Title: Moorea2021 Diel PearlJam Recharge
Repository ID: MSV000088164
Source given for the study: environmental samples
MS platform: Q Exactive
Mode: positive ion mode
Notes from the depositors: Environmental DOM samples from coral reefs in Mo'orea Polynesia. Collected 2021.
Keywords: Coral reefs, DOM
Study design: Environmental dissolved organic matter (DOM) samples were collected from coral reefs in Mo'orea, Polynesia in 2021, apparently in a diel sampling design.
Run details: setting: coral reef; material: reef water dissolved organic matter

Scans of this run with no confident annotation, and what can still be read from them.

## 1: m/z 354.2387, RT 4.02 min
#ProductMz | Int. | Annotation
98.0965 | 8 | C6H12N+
100.1122 | 14 | C6H14N+
111.0440 | 11 | C6H7O2+
121.1014 | 12 | C9H13+
126.0916 | 15 | C7H12NO+
128.0707 | 24 | C6H10NO2+
140.0706 | 13 | C7H10NO2+
182.1541 | 37 | C11H20NO+
209.1652 | 12 | C12H21N2O+
210.1491 | 100 | C12H20NO2+
227.1755 | 23 | C12H23N2O2+
273.1127 | 13 | 
291.1250 | 10 | 
301.1072 | 11 | 
301.1436 | 13 | 
308.1133 | 21 | 
309.1455 | 8 | 
318.0982 | 15 | 
318.1373 | 9 | 
319.1187 | 20 | 
319.1548 | 15 | 
336.1078 | 57 | 
336.1448 | 17 | 
336.2255 | 10 | 
337.1279 | 30 | 
337.1670 | 9 | 
337.2108 | 35 | 
354.2376 | 38 | C18H32N3O4+ (precursor)
Call: Ion C18H32N3O4+, likely [M+H]+ of C18H31N3O4; structure open. A better scan would help confirm this.

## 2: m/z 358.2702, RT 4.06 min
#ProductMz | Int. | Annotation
83.0857 | 15 | C6H11+
86.0966 | 8 | C5H12N+
100.0394 | 28 | C4H6NO2+
100.0757 | 4 | C5H10NO+
100.1122 | 12 | C6H14N+
111.0442 | 6 | C6H7O2+
115.0391 | 12 | C5H7O3+
128.0708 | 10 | C6H10NO2+
128.1071 | 17 | C7H14NO+
182.1178 | 100 | C10H16NO2+
196.1333 | 11 | C11H18NO2+
199.1442 | 6 | C10H19N2O2+
210.1490 | 25 | C12H20NO2+
214.1439 | 52 | C11H20NO3+
227.1757 | 6 | C12H23N2O2+
228.1599 | 6 | C12H22NO3+
231.1706 | 13 | C11H23N2O3+
255.1705 | 16 | C13H23N2O3+
277.1073 | 5 | 
295.1185 | 5 | 
305.1020 | 5 | 
309.1812 | 46 | 
323.1127 | 11 | 
323.1493 | 4 | 
326.2077 | 21 | 
341.1229 | 7 | 
341.2071 | 29 | 
358.2713 | 22 | C18H36N3O4+ (precursor)
Call: Best ion formula, uncertain: C18H36N3O4+.

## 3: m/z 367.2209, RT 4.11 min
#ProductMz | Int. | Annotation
83.0859 | 2 | 
98.0964 | 4 | C6H12N+
100.0758 | 2 | 
100.1123 | 4 | C6H14N+
111.0443 | 2 | 
111.0554 | 9 | C5H7N2O+
128.0707 | 3 | C6H10NO2+
135.0553 | 7 | C7H7N2O+
141.0659 | 12 | C6H9N2O2+
142.0502 | 8 | C6H8NO3+
153.0659 | 14 | C7H9N2O2+
181.1333 | 6 | C10H17N2O+
209.1650 | 16 | C12H21N2O+
210.1496 | 3 | 
223.1443 | 80 | C12H19N2O2+
240.1707 | 13 | 
267.1671 | 3 | 
285.1132 | 3 | 
303.1255 | 3 | 
321.1385 | 2 | 
322.2133 | 4 | 
331.1193 | 4 | 
332.1965 | 17 | 
335.1240 | 3 | 
349.1340 | 5 | 
350.1208 | 3 | 
350.2076 | 47 | 
367.2214 | 100 | C17H32N2NaO5+ (precursor)
Call: Ion C17H32N2NaO5+, likely [M+Na]+ of C17H32N2O5; structure open. This ion alone may not settle the call.

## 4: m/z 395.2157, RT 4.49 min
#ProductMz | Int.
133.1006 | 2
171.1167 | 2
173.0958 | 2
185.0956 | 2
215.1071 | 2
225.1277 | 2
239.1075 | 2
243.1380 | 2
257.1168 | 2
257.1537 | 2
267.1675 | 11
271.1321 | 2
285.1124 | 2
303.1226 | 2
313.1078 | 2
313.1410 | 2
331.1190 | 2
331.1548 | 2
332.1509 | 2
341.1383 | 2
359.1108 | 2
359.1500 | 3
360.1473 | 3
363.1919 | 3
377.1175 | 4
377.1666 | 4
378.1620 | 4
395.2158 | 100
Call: Composition C18H32N2NaO6+; not identified further. This ion alone may not settle the call.

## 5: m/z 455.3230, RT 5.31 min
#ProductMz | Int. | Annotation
96.0808 | 79 | C6H10N+
97.0648 | 36 | C6H9O+
100.1122 | 15 | C6H14N+
109.0648 | 7 | C7H9O+
111.0441 | 11 | C6H7O2+
114.0913 | 23 | C6H12NO+
128.0707 | 21 | C6H10NO2+
145.0975 | 19 | C6H13N2O2+
170.1539 | 30 | C10H20NO+
198.1490 | 100 | C11H20NO2+
209.1649 | 10 | C12H21N2O+
210.1492 | 22 | C12H20NO2+
215.1758 | 21 | C11H23N2O2+
223.1444 | 10 | C12H19N2O2+
224.1286 | 21 | C12H18NO3+
240.1704 | 51 | C12H22N3O2+
241.1549 | 13 | C12H21N2O3+
295.1340 | 7 | 
310.1517 | 8 | 
310.2502 | 24 | 
311.2333 | 9 | C17H31N2O3+
374.1675 | 10 | 
384.1503 | 9 | 
401.1577 | 7 | 
402.1623 | 10 | 
419.1697 | 7 | 
420.1735 | 15 | 
438.1853 | 12 | 
Call: Best ion formula, uncertain: C23H43N4O5+.

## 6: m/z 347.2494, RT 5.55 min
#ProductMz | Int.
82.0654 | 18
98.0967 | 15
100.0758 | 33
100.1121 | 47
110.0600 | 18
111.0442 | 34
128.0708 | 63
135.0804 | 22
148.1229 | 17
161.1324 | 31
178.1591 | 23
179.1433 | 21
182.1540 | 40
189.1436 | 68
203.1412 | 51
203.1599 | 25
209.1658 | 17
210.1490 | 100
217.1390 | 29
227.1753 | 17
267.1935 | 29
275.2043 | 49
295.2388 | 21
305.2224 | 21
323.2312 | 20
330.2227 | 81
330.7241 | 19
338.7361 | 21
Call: Mass differences fit NH3 to 330.2227. Low-mass fragments fit 161.1324 C12H17+, 135.0804 C9H11O+, 128.0708 C6H10NO2+, 111.0442 C6H7O2+, 110.0600 C6H8NO+, 100.1121 C6H14N+, 100.0758 C5H10NO+, 98.0967 C6H12N+, 82.0654 C5H8N+. Formula: undetermined. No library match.

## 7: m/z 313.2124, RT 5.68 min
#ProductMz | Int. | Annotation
83.0494 | 7 | C5H7O+
85.0649 | 7 | C5H9O+
86.0965 | 6 | C5H12N+
87.0439 | 6 | C4H7O2+
88.1122 | 13 | C5H14N+
97.0648 | 7 | C6H9O+
98.0603 | 19 | C5H8NO+
99.0441 | 6 | C5H7O2+
100.0758 | 9 | C5H10NO+
100.1122 | 6 | C6H14N+
107.0857 | 6 | C8H11+
109.0650 | 7 | C7H9O+
111.0441 | 5 | C6H7O2+
112.0757 | 13 | C6H10NO+
114.0913 | 8 | C6H12NO+
121.1012 | 6 | C9H13+
128.0703 | 7 | C6H10NO2+
133.1012 | 6 | C10H13+
147.0797 | 6 | C10H11O+
163.1116 | 6 | C11H15O+
168.1385 | 82 | C10H18NO+
170.1543 | 53 | C10H20NO+
198.1490 | 100 | C11H20NO2+
221.1167 | 7 | C13H17O3+
226.1082 | 28 | C11H16NO4+
231.1377 | 8 | C15H19O2+
277.1442 | 8 | 
295.1531 | 6 | 
Call: Ion C16H29N2O4+, likely [M+H]+ of C16H28N2O4; structure open.

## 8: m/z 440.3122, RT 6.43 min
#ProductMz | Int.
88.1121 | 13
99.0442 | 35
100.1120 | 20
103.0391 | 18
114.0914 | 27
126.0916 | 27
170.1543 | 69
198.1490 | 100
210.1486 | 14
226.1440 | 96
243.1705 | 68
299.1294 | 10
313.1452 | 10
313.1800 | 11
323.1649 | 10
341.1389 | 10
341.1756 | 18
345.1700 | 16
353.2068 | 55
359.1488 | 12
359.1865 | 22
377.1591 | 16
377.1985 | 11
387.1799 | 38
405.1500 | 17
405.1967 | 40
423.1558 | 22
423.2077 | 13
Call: Candidate ion formulas, none certain: C23H42N3O5+ (63% of fragment height). The first would be C23H41N3O5 as [M+H]+. Under C23H42N3O5+: assigned ions: 353.2068 C18H29N2O5+, 243.1705 C12H23N2O3+, 226.1440 C12H20NO3+, 210.1486 C12H20NO2+, 198.1490 C11H20NO2+, 170.1543 C10H20NO+, 126.0916 C7H12NO+, 114.0914 C6H12NO+, 103.0391 C4H7O3+, 100.1120 C6H14N+, 99.0442 C5H7O2+, 88.1121 C5H14N+. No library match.

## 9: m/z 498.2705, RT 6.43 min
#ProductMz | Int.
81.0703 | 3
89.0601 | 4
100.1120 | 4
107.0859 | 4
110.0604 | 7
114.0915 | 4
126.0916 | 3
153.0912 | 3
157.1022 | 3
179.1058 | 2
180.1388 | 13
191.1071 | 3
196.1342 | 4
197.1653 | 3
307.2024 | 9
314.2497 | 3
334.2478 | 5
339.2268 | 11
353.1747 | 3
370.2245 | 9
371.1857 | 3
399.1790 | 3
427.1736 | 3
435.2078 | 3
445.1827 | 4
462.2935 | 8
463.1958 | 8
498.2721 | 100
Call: Mass differences fit HCl to 462.2935. Low-mass fragments fit 153.0912 C9H13O2+, 126.0916 C7H12NO+, 114.0915 C6H12NO+, 110.0604 C6H8NO+, 107.0859 C8H11+, 100.1120 C6H14N+, 89.0601 C4H9O2+, 81.0703 C6H9+. Often a marker: 89.0601 (polyethylene glycol unit); isomers are possible. Formula: undetermined. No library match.

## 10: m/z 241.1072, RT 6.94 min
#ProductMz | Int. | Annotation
81.0702 | 6 | C6H9+
83.0858 | 7 | C6H11+
93.0701 | 7 | C7H9+
95.0856 | 8 | C7H11+
105.0701 | 6 | C8H9+
107.0857 | 100 | C8H11+
109.0649 | 6 | C7H9O+
109.1012 | 7 | C8H13+
111.0807 | 12 | C7H11O+
119.0854 | 6 | C9H11+
121.1013 | 12 | C9H13+
123.0807 | 12 | C8H11O+
125.0963 | 5 | C8H13O+
129.0911 | 16 | C7H13O2+
135.1169 | 6 | C10H15+
137.0965 | 7 | C9H13O+
139.0758 | 8 | C8H11O2+
145.1015 | 6 | C11H13+
149.0961 | 5 | C10H13O+
153.0912 | 92 | C9H13O2+
163.1122 | 8 | C11H15O+
167.1069 | 34 | C10H15O2+
177.1279 | 5 | 
181.0863 | 8 | C10H13O3+
181.1222 | 9 | 
195.1380 | 11 | 
205.1223 | 8 | 
223.1325 | 11 | 
Call: Ion C12H17O5+, likely [M+H]+ of C12H16O5; structure open.
Structure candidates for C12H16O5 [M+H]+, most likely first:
- CC(=O)OCC12COC(=O)C1(C)C1CCC2O1 0.08
- COC(=O)C12CCC(C)(C(=O)OC1=O)C2(C)C (in silico) 0.05
- none of these 0.87

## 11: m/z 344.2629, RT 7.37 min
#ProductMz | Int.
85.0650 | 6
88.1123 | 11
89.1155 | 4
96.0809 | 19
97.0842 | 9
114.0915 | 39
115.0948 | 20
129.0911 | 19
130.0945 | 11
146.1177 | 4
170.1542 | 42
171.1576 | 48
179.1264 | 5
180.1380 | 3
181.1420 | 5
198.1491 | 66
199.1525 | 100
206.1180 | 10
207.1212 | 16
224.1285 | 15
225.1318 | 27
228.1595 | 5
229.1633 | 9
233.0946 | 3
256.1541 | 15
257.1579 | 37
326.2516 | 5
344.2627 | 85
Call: Low-mass fragments fit 170.1542 C10H20NO+, 129.0911 C7H13O2+, 114.0915 C6H12NO+, 96.0809 C6H10N+, 88.1123 C5H14N+, 85.0650 C5H9O+. Formula: undetermined. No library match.

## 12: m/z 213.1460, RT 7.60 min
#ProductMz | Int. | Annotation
79.0545 | 8 | C6H7+
81.0702 | 10 | C6H9+
85.0651 | 8 | C5H9O+
88.0758 | 17 | 
91.0545 | 6 | 
93.0700 | 45 | C7H9+
95.0857 | 17 | C7H11+
107.0857 | 16 | C8H11+
109.1014 | 11 | C8H13+
111.0806 | 6 | C7H11O+
119.0856 | 6 | 
121.0650 | 14 | 
121.1012 | 16 | C9H13+
125.0962 | 59 | C8H13O+
135.1171 | 20 | C10H15+
137.0965 | 7 | 
145.0430 | 6 | 
145.1016 | 6 | 
149.1328 | 22 | 
153.0912 | 46 | 
153.1274 | 6 | C10H17O+
163.1121 | 7 | 
167.1439 | 8 | 
177.1282 | 10 | 
181.0864 | 21 | 
185.1175 | 19 | 
195.1384 | 22 | 
213.1466 | 100 | C10H22NaO3+ (precursor)
Call: Ion C10H22NaO3+, likely [M+Na]+ of C10H22O3; structure open. Class: Organooxygen compounds. This ion alone may not settle the call.

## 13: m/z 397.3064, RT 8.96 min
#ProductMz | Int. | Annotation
85.0649 | 4 | 
88.1123 | 6 | C5H14N+
95.0857 | 5 | C7H11+
97.0650 | 2 | 
98.0966 | 2 | 
109.0646 | 2 | 
121.1008 | 3 | 
125.0965 | 3 | 
133.1010 | 3 | 
154.1232 | 3 | 
170.1541 | 50 | C10H20NO+
182.1541 | 7 | C11H20NO+
198.1490 | 100 | C11H20NO2+
226.1447 | 3 | 
242.0832 | 2 | 
243.1695 | 3 | 
310.2014 | 3 | 
379.3161 | 9 | 
Call: [M+H]+ of C22H40N2O4; a weak lead is CC(C)NC(CCC(=O)NC(CCC(=O)C(C)C)C(=O)C(C)C)C(=O)C(C)C or something close to it.
Structure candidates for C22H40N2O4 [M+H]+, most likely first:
- CC(C)NC(CCC(=O)NC(CCC(=O)C(C)C)C(=O)C(C)C)C(=O)C(C)C 0.22
- none of these 0.78

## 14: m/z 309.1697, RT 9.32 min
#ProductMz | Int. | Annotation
85.0650 | 22 | C5H9O+
93.0699 | 19 | C7H9+
95.0856 | 25 | C7H11+
107.0855 | 25 | C8H11+
109.0649 | 20 | C7H9O+
109.1012 | 22 | C8H13+
119.0856 | 32 | C9H11+
121.1011 | 25 | C9H13+
123.0803 | 28 | C8H11O+
123.1166 | 18 | C9H15+
127.0759 | 20 | C7H11O2+
133.1013 | 29 | C10H13+
137.0959 | 22 | C9H13O+
143.0858 | 28 | C11H11+
163.1121 | 19 | C11H15O+
165.0915 | 21 | C10H13O2+
186.1575 | 19 | 
207.1016 | 40 | C12H15O3+
213.1281 | 19 | C15H17O+
219.1381 | 25 | C14H19O2+
231.1738 | 21 | C16H23O+
251.0471 | 100 | 
263.1645 | 78 | C16H23O3+
273.1851 | 52 | 
291.1595 | 48 | C17H23O4+
291.1950 | 51 | 
291.2325 | 32 | 
309.1693 | 75 | C17H25O5+ (precursor)
Call: Ion C17H25O5+, likely [M+H]+ of C17H24O5; structure open. A better scan would help confirm this.

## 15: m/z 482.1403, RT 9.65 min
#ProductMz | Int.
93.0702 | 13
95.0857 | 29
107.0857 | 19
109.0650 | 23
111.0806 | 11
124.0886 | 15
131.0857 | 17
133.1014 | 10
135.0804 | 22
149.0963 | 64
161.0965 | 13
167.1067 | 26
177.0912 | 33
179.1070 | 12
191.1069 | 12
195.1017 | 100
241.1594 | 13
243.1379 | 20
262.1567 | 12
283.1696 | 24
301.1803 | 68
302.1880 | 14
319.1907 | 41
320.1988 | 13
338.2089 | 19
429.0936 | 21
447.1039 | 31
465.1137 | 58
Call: Mass differences fit NH3 to 465.1137, H2O + NH3 to 447.1039. Low-mass fragments fit 149.0963 C10H13O+, 135.0804 C9H11O+, 133.1014 C10H13+, 131.0857 C10H11+, 111.0806 C7H11O+, 109.0650 C7H9O+, 107.0857 C8H11+, 95.0857 C7H11+, 93.0702 C7H9+. Formula: undetermined. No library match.

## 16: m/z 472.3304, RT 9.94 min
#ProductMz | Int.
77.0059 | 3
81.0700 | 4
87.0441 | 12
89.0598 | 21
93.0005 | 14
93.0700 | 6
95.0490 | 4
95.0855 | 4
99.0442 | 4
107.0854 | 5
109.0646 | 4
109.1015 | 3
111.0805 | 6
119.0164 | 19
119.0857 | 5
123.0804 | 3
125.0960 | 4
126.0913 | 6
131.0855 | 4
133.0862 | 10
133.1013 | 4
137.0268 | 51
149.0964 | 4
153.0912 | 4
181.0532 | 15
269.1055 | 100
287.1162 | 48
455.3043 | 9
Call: Low-mass fragments fit 133.0862 C6H13O3+, 126.0913 C7H12NO+, 119.0857 C9H11+, 111.0805 C7H11O+, 107.0854 C8H11+, 93.0700 C7H9+, 89.0598 C4H9O2+, 87.0441 C4H7O2+. Often a marker: 89.0598 (polyethylene glycol unit); isomers are possible. Formula: undetermined. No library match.

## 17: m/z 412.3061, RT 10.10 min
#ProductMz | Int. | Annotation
81.0703 | 17 | C6H9+
85.0651 | 14 | C5H9O+
91.0545 | 15 | C7H7+
93.0700 | 35 | C7H9+
95.0856 | 26 | C7H11+
107.0855 | 26 | C8H11+
109.1014 | 23 | C8H13+
111.0802 | 18 | C7H11O+
119.0857 | 18 | C9H11+
121.1014 | 17 | C9H13+
125.0964 | 15 | C8H13O+
140.1071 | 14 | C8H14NO+
153.0915 | 16 | C9H13O2+
154.1229 | 46 | C9H16NO+
157.1018 | 17 | C12H13+
161.1328 | 20 | C12H17+
168.1386 | 43 | C10H18NO+
171.1172 | 14 | C13H15+
172.1333 | 31 | C9H18NO2+
186.1490 | 100 | C10H20NO2+
189.1279 | 16 | C13H17O+
199.1123 | 14 | C14H15O+
210.1855 | 65 | C13H24NO+
217.1226 | 33 | C14H17O2+
228.1960 | 24 | C13H26NO2+
235.1334 | 19 | 
362.2693 | 24 | C22H36NO3+
394.2993 | 52 | 
Call: Ion C23H42NO5+, likely [M+H]+ of C23H41NO5; structure open.

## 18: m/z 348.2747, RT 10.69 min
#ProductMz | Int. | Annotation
81.0702 | 29 | C6H9+
83.0858 | 11 | C6H11+
85.0651 | 37 | C5H9O+
89.0598 | 35 | 
95.0858 | 52 | C7H11+
103.0755 | 100 | C5H11O2+
107.0856 | 20 | C8H11+
109.1013 | 68 | C8H13+
119.0860 | 9 | C9H11+
121.1010 | 11 | C9H13+
123.1171 | 18 | C9H15+
133.1012 | 13 | C10H13+
135.1172 | 12 | C10H15+
141.0913 | 21 | C8H13O2+
145.1225 | 38 | C8H17O2+
151.1122 | 14 | C10H15O+
159.1020 | 29 | C8H15O3+
163.1331 | 10 | C8H19O3+
169.1225 | 20 | C10H17O2+
173.1175 | 59 | C9H17O3+
199.1692 | 42 | C12H23O2+
213.1487 | 70 | 
225.2212 | 21 | C15H29O+
235.1484 | 10 | 
247.2427 | 9 | 
313.2172 | 31 | 
330.2489 | 11 | 
331.2283 | 39 | 
Call: Best ion formula, uncertain: C18H38NO5+. Class: Fatty Acyls.

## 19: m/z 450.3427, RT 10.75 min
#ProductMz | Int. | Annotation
81.0700 | 4 | C6H9+
83.0857 | 3 | 
85.0649 | 6 | C5H9O+
93.0701 | 4 | 
95.0857 | 7 | C7H11+
103.0755 | 15 | C5H11O2+
105.0703 | 2 | 
107.0857 | 4 | 
109.1013 | 12 | C8H13+
119.0857 | 4 | 
121.1013 | 3 | 
123.1170 | 3 | 
133.1013 | 4 | 
135.1172 | 3 | 
137.0968 | 3 | 
147.1165 | 3 | 
154.1228 | 30 | C9H16NO+
155.1063 | 2 | 
159.1174 | 3 | 
163.0750 | 2 | 
172.1334 | 21 | C9H18NO2+
173.1329 | 3 | 
175.1479 | 5 | C13H19+
199.1329 | 100 | C11H19O3+
228.1964 | 7 | C13H26NO2+
247.1314 | 2 | 
275.1854 | 12 | C14H27O5+
432.3560 | 3 | 
Call: Best ion formula, uncertain: C23H48NO7+.
